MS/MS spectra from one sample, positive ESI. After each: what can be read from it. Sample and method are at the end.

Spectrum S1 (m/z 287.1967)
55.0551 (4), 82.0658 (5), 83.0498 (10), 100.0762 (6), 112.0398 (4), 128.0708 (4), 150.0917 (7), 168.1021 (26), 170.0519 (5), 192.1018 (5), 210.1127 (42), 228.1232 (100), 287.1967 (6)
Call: Best ion formula, uncertain: C14H27N2O4+. (p = 0.59). Energy setting: 27.5.
Fragment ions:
- 287.1967 = C14H27N2O4+ precursor
- 228.1232 = C11H18NO4+ loss of C3H9N
- 210.1127 = C11H16NO3+ loss of C3H11NO
- 192.1018 = C11H14NO2+ loss of C3H13NO2
- 168.1021 = C9H14NO2+
- 150.0917 = C9H12NO+
- 128.0708 = C6H10NO2+
- 112.0398 = C5H6NO2+
- 100.0762 = C5H10NO+
- 83.0498 = C5H7O+
- 82.0658 = C5H8N+
- 55.0551 = C4H7+

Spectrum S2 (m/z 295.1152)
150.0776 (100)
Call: Best ion formula, uncertain: C11H15N6O4+. (p = 0.56). Energy setting: 27.5.
Possible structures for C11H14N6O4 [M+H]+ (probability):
- 0.17 CNc1ncnc2c1ncn2C1OC(C(=O)O)C(N)C1O
- 0.04 CC(O)C(NC(=O)N(C)c1ncnc2nc[nH]c12)C(=O)O
- 0.79 something else
Fragment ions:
- 150.0776 = C6H8N5+

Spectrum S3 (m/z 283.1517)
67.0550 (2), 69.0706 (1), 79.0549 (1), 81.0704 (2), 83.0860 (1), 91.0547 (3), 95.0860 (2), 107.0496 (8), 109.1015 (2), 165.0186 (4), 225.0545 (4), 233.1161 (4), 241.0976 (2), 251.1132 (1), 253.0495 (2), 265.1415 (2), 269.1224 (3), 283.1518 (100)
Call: Mass differences fit H2O to 265.1415. By mass alone: 109.1015 C8H13+, 95.0860 C7H11+, 91.0547 C7H7+, 83.0860 C6H11+, 81.0704 C6H9+. Possible markers: 91.0547 (benzyl or tropylium). No formula scored well. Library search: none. Energy setting: 27.5.

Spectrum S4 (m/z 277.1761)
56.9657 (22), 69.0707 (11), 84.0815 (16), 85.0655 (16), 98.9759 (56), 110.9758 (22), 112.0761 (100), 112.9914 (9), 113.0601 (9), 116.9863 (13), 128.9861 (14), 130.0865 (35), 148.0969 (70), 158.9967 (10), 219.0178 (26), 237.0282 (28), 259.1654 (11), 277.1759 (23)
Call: Best ion formula, uncertain: C12H25N2O5+. (p = 0.82). Energy setting: 27.5.
Fragment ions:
- 277.1759 = C12H25N2O5+ precursor
- 259.1654 = C12H23N2O4+ loss of H2O
- 148.0969 = C6H14NO3+
- 130.0865 = C6H12NO2+
- 113.0601 = C6H9O2+
- 112.0761 = C6H10NO+
- 85.0655 = C5H9O+
- 84.0815 = C5H10N+
- 69.0707 = C5H9+

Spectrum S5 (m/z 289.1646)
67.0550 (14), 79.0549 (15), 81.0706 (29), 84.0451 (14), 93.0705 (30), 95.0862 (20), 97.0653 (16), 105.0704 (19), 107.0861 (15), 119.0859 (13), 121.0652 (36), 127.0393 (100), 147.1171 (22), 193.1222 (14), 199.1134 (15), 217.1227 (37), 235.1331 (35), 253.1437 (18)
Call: Likely formula C14H24O6 ([M+H]+, ion C14H25O6+). (p = 0.83). Energy setting: 27.5.
Fragment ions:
- 253.1437 = C14H21O4+ loss of 2 H2O
- 235.1331 = C14H19O3+ loss of 3 H2O
- 217.1227 = C14H17O2+ loss of H8O4
- 193.1222 = C12H17O2+ loss of C2H8O4
- 147.1171 = C11H15+
- 127.0393 = C6H7O3+
- 121.0652 = C8H9O+
- 119.0859 = C9H11+
- 107.0861 = C8H11+
- 105.0704 = C8H9+
- 97.0653 = C6H9O+
- 95.0862 = C7H11+
- 93.0705 = C7H9+
- 81.0706 = C6H9+
- 79.0549 = C6H7+
- 67.0550 = C5H7+

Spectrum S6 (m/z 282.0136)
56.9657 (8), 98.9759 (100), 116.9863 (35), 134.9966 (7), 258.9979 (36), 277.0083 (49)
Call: Reads as calcium adduct ion (CaC6H12NO9+). (p = 0.74). Energy setting: 27.5.

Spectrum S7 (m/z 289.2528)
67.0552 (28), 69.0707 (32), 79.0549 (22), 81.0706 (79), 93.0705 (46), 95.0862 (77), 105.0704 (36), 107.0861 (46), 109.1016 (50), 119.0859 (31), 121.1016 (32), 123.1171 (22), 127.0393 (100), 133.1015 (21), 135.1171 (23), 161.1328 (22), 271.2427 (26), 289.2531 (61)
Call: The ion is C20H33O+. (p = 1.00). Energy setting: 27.5.
Fragment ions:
- 289.2531 = C20H33O+ precursor
- 271.2427 = C20H31+ loss of H2O
- 161.1328 = C12H17+
- 135.1171 = C10H15+
- 133.1015 = C10H13+
- 123.1171 = C9H15+
- 121.1016 = C9H13+
- 119.0859 = C9H11+
- 109.1016 = C8H13+
- 107.0861 = C8H11+
- 105.0704 = C8H9+
- 95.0862 = C7H11+
- 93.0705 = C7H9+
- 81.0706 = C6H9+
- 79.0549 = C6H7+
- 69.0707 = C5H9+
- 67.0552 = C5H7+

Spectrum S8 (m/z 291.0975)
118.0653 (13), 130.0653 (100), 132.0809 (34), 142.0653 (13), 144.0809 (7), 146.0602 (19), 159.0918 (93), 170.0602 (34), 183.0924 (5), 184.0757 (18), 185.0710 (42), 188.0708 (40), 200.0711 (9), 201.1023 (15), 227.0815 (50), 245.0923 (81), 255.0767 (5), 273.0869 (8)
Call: Tentatively Malonyltryptophan, O=C(O)CC(=O)NC(Cc1c[nH]c2ccccc12)C(=O)O (C14H14N2O5, [M+H]+). (p = 0.68). Energy setting: 27.5.
Possible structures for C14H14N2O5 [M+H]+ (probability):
- 0.68 Malonyltryptophan, O=C(O)CC(=O)NC(Cc1c[nH]c2ccccc12)C(=O)O
- 0.32 something else
Fragment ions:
- 273.0869 = C14H13N2O4+ loss of H2O
- 255.0767 = C14H11N2O3+ loss of 2 H2O
- 245.0923 = C13H13N2O3+ loss of CH2O2
- 227.0815 = C13H11N2O2+ loss of CH2O2 + H2O
- 201.1023 = C12H13N2O+ loss of C2H2O4
- 200.0711 = C12H10NO2+ loss of C2H5NO3
- 188.0708 = C11H10NO2+
- 185.0710 = C11H9N2O+
- 184.0757 = C12H10NO+
- 183.0924 = C12H11N2+
- 170.0602 = C11H8NO+
- 159.0918 = C10H11N2+
- 146.0602 = C9H8NO+
- 144.0809 = C10H10N+
- 142.0653 = C10H8N+
- 132.0809 = C9H10N+
- 130.0653 = C9H8N+
- 118.0653 = C8H8N+

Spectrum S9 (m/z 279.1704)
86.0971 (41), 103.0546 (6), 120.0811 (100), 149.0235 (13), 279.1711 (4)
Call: Tentatively H-Ile-Phe, CCC(C)C(N)C(=O)NC(Cc1ccccc1)C(=O)O or a related isomer (C15H22N2O3, [M+H]+). Likely class: Carboxylic acids and derivatives. (p = 0.64). Energy setting: 27.5.
Possible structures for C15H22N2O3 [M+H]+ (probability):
- 0.12 H-Leu-Phe-OH, CC(C)CC(N)C(=O)NC(Cc1ccccc1)C(=O)O
- 0.06 H-Phe-Leu-OH, CC(C)CC(NC(=O)C(N)Cc1ccccc1)C(=O)O
- 0.05 H-Ile-Phe, CCC(C)C(N)C(=O)NC(Cc1ccccc1)C(=O)O
- 0.03 Phenylalanylisoleucine, CCC(C)C(NC(=O)C(N)Cc1ccccc1)C(=O)O
- 0.74 something else
Fragment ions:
- 279.1711 = C15H23N2O3+ precursor
- 149.0235 = C8H5O3+
- 120.0811 = C8H10N+
- 103.0546 = C8H7+
- 86.0971 = C5H12N+

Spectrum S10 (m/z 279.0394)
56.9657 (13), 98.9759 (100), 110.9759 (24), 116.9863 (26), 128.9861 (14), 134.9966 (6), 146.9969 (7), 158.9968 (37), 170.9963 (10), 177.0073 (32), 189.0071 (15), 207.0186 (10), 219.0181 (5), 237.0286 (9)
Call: Reads as calcium adduct ion (CaC8H15O8+). (p = 0.93). Energy setting: 27.5.

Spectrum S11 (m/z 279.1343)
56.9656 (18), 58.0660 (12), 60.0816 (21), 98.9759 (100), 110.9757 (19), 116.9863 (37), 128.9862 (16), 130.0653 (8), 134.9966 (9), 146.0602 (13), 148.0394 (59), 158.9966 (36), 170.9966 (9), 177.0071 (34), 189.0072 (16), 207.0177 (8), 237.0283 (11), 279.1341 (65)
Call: Reads as calcium adduct ion (CaC8H23N4O4+). (p = 0.52). Energy setting: 27.5.

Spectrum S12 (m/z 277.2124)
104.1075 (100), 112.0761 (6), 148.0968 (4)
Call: Best ion formula, uncertain: C13H29N2O4+. (p = 0.61). Energy setting: 27.5.
Fragment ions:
- 148.0968 = C6H14NO3+
- 112.0761 = C6H10NO+
- 104.1075 = C5H14NO+

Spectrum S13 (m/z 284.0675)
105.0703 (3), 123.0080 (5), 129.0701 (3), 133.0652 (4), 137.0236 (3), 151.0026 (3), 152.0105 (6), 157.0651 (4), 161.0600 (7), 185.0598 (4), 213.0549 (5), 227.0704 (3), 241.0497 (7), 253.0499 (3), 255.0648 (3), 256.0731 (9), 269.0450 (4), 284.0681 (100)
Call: Mass differences fit CO to 256.0731. By mass alone: 129.0701 C10H9+, 105.0703 C8H9+. No formula scored well. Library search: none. Energy setting: 27.5.

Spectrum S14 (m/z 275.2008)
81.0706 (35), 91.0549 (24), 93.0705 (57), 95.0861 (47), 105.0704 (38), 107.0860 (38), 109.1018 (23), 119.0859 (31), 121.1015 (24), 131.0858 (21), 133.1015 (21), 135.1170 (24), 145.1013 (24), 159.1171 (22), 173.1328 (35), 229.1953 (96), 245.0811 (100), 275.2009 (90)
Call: The ion is C18H27O2+. (p = 1.00). Energy setting: 27.5.
Fragment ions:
- 275.2009 = C18H27O2+ precursor
- 229.1953 = C17H25+ loss of CH2O2
- 173.1328 = C13H17+
- 159.1171 = C12H15+
- 145.1013 = C11H13+
- 135.1170 = C10H15+
- 133.1015 = C10H13+
- 131.0858 = C10H11+
- 121.1015 = C9H13+
- 119.0859 = C9H11+
- 109.1018 = C8H13+
- 107.0860 = C8H11+
- 105.0704 = C8H9+
- 95.0861 = C7H11+
- 93.0705 = C7H9+
- 91.0549 = C7H7+
- 81.0706 = C6H9+

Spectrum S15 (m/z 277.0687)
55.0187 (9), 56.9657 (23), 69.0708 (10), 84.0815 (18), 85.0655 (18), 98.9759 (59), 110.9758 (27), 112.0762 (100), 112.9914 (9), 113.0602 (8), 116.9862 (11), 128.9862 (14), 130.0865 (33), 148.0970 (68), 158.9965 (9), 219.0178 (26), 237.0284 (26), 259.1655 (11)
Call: By mass alone: 148.0970 C6H14NO3+, 130.0865 C6H12NO2+, 113.0602 C6H9O2+, 112.0762 C6H10NO+. No formula scored well. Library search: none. Energy setting: 27.5.

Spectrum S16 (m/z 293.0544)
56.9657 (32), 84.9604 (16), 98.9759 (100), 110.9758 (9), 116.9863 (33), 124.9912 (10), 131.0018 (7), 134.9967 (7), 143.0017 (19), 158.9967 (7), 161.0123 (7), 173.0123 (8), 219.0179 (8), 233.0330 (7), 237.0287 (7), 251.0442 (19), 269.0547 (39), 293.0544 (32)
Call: Reads as calcium adduct ion (CaC9H17O8+). (p = 0.84). Energy setting: 27.5.

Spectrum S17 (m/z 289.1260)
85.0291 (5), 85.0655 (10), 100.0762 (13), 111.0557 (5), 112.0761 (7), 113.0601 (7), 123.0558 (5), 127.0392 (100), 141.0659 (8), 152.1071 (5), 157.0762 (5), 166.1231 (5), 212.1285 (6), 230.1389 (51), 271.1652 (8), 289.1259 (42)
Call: By mass alone: 166.1231 C10H16NO+, 141.0659 C6H9N2O2+, 113.0601 C6H9O2+, 112.0761 C6H10NO+, 100.0762 C5H10NO+. No formula scored well. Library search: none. Energy setting: 27.5.

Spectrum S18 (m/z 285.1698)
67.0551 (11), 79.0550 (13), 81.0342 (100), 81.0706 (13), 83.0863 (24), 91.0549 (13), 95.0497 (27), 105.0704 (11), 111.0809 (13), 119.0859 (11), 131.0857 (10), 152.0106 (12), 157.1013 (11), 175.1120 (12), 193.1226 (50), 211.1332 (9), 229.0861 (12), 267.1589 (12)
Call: Likely formula C15H24O5 ([M+H]+, ion C15H25O5+). (p = 0.71). Energy setting: 27.5.
Possible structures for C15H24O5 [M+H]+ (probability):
- 0.11 O=C(CCCCCCCc1ccco1)OCC(O)CO (in silico)
- 0.10 CCC=CCC1C(=O)CCC1CC(=O)OCC(O)CO
- 0.79 something else
Fragment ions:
- 267.1589 = C15H23O4+ loss of H2O
- 211.1332 = C12H19O3+ loss of C3H6O2
- 193.1226 = C12H17O2+ loss of C3H8O3
- 175.1120 = C12H15O+
- 157.1013 = C12H13+
- 131.0857 = C10H11+
- 119.0859 = C9H11+
- 111.0809 = C7H11O+
- 105.0704 = C8H9+
- 95.0497 = C6H7O+
- 91.0549 = C7H7+
- 83.0863 = C6H11+
- 81.0706 = C6H9+
- 81.0342 = C5H5O+
- 79.0550 = C6H7+
- 67.0551 = C5H7+

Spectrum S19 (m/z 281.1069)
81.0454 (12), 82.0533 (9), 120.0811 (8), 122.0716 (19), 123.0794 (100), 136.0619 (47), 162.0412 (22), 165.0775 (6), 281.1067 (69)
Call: Best ion formula, uncertain: C12H17N4O2S+. This spectrum alone may not be enough to confirm it. (p = 0.52). Energy setting: 27.5.
Possible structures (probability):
- 0.24 Cc1ncc(Cn2c(C)c(CCO)sc2=O)c(N)n1 as [M+H]+
- 0.03 Cc1ncc(C[n+]2csc(CCOO)c2C)c(N)n1 as [M]+
- 0.73 something else
Fragment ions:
- 281.1067 = C12H17N4O2S+ precursor
- 165.0775 = C7H9N4O+
- 123.0794 = C6H9N3+•
- 122.0716 = C6H8N3+
- 120.0811 = C8H10N+
- 81.0454 = C4H5N2+

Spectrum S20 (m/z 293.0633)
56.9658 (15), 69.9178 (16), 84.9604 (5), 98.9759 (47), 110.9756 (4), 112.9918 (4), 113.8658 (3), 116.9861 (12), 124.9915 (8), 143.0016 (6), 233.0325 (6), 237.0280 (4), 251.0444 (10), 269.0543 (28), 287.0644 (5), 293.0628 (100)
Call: Reads as inorganic or metal-containing ion. (p = 0.80). Energy setting: 27.5.

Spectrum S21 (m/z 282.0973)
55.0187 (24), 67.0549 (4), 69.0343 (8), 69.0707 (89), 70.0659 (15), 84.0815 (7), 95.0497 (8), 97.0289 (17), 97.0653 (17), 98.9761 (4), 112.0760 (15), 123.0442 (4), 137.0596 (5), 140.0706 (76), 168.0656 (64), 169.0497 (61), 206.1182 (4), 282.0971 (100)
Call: Best ion formula, uncertain: C13H16NO6+. (p = 0.87). Energy setting: 27.5.
Fragment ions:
- 282.0971 = C13H16NO6+ precursor
- 169.0497 = C8H9O4+
- 168.0656 = C8H10NO3+
- 140.0706 = C7H10NO2+
- 137.0596 = C8H9O2+
- 123.0442 = C7H7O2+
- 112.0760 = C6H10NO+
- 97.0653 = C6H9O+
- 97.0289 = C5H5O2+
- 95.0497 = C6H7O+
- 84.0815 = C5H10N+
- 70.0659 = C4H8N+
- 69.0707 = C5H9+
- 69.0343 = C4H5O+
- 67.0549 = C5H7+
- 55.0187 = C3H3O+

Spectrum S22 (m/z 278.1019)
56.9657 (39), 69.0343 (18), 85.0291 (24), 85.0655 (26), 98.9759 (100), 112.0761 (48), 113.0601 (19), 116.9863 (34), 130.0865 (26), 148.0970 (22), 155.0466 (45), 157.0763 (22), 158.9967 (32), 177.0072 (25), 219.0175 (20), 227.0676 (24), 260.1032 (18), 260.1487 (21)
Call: By mass alone: 157.0763 C10H9N2+, 148.0970 C6H14NO3+, 130.0865 C6H12NO2+, 113.0601 C6H9O2+, 112.0761 C6H10NO+. No formula scored well. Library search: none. Energy setting: 27.5.

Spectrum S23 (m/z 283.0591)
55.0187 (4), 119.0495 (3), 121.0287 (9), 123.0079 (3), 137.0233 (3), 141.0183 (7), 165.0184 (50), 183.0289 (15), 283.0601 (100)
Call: Best ion formula, uncertain: C16H11O5+. (p = 0.68). Energy setting: 27.5.
Fragment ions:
- 283.0601 = C16H11O5+ precursor
- 183.0289 = C8H7O5+
- 165.0184 = C8H5O4+
- 141.0183 = C6H5O4+
- 137.0233 = C7H5O3+
- 121.0287 = C7H5O2+
- 119.0495 = C8H7O+
- 55.0187 = C3H3O+

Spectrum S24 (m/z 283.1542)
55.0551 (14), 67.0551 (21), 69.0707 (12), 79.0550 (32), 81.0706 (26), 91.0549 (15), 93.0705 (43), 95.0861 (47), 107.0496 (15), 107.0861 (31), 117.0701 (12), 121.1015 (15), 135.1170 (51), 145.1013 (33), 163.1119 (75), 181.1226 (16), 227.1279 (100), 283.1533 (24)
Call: Likely formula C15H22O5 ([M+H]+, ion C15H23O5+). (p = 0.81). Energy setting: 27.5.
Fragment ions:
- 283.1533 = C15H23O5+ precursor
- 227.1279 = C12H19O4+ loss of C3H4O
- 181.1226 = C11H17O2+
- 163.1119 = C11H15O+
- 145.1013 = C11H13+
- 135.1170 = C10H15+
- 121.1015 = C9H13+
- 117.0701 = C9H9+
- 107.0861 = C8H11+
- 107.0496 = C7H7O+
- 95.0861 = C7H11+
- 93.0705 = C7H9+
- 91.0549 = C7H7+
- 81.0706 = C6H9+
- 79.0550 = C6H7+
- 69.0707 = C5H9+
- 67.0551 = C5H7+
- 55.0551 = C4H7+

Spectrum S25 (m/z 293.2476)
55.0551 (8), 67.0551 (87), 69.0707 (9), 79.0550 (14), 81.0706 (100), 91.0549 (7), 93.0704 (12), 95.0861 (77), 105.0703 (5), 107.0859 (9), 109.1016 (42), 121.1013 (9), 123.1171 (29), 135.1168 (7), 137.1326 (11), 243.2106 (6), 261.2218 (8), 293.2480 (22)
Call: A weak lead: FA 18:3 methyl ester, C19H32O2, [M+H]+. (p = 0.59). Energy setting: 27.5.
Fragment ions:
- 293.2480 = C19H33O2+ precursor
- 261.2218 = C18H29O+ loss of CH4O
- 243.2106 = C18H27+ loss of CH6O2
- 137.1326 = C10H17+
- 135.1168 = C10H15+
- 123.1171 = C9H15+
- 121.1013 = C9H13+
- 109.1016 = C8H13+
- 107.0859 = C8H11+
- 105.0703 = C8H9+
- 95.0861 = C7H11+
- 93.0704 = C7H9+
- 91.0549 = C7H7+
- 81.0706 = C6H9+
- 79.0550 = C6H7+
- 69.0707 = C5H9+
- 67.0551 = C5H7+
- 55.0551 = C4H7+

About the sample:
Organism listed for the study: Amorpha fruticosa
MS platform: Q Exactive
Study: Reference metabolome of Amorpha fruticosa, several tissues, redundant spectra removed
